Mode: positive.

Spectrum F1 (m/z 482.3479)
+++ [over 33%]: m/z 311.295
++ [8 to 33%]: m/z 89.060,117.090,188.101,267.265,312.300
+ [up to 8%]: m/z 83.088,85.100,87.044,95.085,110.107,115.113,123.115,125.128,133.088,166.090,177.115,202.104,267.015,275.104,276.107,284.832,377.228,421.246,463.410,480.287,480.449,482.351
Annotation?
Tentative formulas, best first: C27H48NO6+ 0.55. If right, neutral C27H47NO6, [M+H]+. If C27H48NO6+: fragment formulas: 311.295 C20H39O2+, 117.090 C6H13O2+, 95.085 C7H11+, 87.044 C4H7O2+. RT 472 s.

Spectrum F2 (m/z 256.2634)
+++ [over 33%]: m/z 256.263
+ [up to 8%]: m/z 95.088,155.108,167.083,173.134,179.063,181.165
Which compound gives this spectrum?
Tentative composition C16H34NO+. RT 466 s.

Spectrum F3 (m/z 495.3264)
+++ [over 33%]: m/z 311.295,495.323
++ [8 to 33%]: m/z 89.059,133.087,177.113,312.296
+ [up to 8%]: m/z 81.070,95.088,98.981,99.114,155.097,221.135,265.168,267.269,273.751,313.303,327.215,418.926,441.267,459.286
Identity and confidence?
By mass alone: 133.087 C6H13O3+, 89.059 C4H9O2+. Possible markers: 133.087 (polyethylene glycol unit), 89.059 (polyethylene glycol unit). RT 472 s.

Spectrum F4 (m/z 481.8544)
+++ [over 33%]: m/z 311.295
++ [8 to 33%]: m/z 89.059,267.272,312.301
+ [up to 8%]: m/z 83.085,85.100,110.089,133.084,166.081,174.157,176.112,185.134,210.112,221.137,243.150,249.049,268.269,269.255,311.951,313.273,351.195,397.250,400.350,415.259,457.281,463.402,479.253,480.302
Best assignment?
By mass alone: 89.059 C4H9O2+, 83.085 C6H11+. RT 471 s.

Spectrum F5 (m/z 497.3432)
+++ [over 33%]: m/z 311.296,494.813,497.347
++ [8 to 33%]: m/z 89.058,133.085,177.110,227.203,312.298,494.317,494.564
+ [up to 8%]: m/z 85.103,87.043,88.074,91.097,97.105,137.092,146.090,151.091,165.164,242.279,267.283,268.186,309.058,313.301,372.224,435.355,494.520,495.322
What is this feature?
Tentative composition C26H50NaO7+. This ion alone may not settle the call. RT 469 s.

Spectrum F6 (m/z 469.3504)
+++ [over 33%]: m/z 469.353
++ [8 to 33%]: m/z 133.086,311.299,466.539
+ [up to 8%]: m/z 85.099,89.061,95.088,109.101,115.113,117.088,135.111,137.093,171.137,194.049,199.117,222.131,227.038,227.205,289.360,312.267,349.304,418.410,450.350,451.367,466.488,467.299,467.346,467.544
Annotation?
Tentative composition C27H49O6+. A better scan would help confirm this. RT 470 s.

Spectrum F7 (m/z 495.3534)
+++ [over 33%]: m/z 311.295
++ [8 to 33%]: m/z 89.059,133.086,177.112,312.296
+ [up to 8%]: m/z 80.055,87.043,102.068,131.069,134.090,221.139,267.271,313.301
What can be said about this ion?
Tentative composition C24H52N2O6P+. A better scan would help confirm this. RT 471 s.
Annotated peaks: 311.295 = C20H39O2+; 131.069 = C6H11O3+

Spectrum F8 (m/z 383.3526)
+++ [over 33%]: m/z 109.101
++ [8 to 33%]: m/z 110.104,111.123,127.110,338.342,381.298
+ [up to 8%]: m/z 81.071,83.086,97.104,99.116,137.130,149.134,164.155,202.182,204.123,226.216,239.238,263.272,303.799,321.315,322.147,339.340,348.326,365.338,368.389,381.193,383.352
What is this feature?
Composition C24H47O3+; not identified further. A better scan would help confirm this. RT 466 s.
Annotated peaks: 383.352 = C24H47O3+ (precursor); 109.101 = C8H13+; 99.116 = C7H15+; 83.086 = C6H11+

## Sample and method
Organism: Homo sapiens
Acquired on: maXis impact HD
Study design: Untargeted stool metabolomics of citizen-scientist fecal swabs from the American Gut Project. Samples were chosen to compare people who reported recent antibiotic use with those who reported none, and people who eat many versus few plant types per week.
Extract: 90% ethanol-water
Method: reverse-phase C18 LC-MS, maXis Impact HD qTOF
Material: stool (fecal swab)
Project: American Gut Phase 1 - Metabolomics
